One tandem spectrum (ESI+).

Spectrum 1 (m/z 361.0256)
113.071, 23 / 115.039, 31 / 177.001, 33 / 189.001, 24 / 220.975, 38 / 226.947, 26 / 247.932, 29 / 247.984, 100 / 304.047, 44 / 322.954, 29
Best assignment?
Formula candidates: C10H15N2NaO7PS+ (score 0.09, explains 77%). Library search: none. Retention time: 375 s.

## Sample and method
Source given for the study: mixed oral bacterial isolates
Instrument: maXis
Material: biofilm extract
Study: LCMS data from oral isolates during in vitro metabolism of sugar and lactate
Tags: oral bacteria
